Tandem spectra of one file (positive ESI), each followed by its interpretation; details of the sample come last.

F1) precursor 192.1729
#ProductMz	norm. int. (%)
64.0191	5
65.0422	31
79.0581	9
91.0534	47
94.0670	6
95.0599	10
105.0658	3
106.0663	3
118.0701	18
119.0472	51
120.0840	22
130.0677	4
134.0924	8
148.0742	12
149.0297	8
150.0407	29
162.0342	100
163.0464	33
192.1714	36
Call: No formula scored well. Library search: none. It comes off at 2240 s.

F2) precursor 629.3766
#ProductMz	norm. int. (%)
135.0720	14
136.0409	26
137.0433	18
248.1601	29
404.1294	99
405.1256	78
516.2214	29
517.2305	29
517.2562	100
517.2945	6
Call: Ion formula C38H50N3O5+; adduct and structure open. The selected precursor is its M+1 isotope peak. It comes off at 2238 s.

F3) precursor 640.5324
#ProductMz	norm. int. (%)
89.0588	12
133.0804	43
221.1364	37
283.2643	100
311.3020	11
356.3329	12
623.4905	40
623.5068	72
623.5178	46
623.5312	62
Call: Neutral losses: NH3 to 623.5068. Low-mass fragments fit 89.0588 C4H9O2+. Candidate ion formulas, none certain: C41H70NO4+ (64% of fragment height). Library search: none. It comes off at 2251 s.

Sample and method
Source given for the study: vinegar
Mass spectrometer: Agilent 5977B,  TripleTOF5600
Material: commercial vinegar
Title: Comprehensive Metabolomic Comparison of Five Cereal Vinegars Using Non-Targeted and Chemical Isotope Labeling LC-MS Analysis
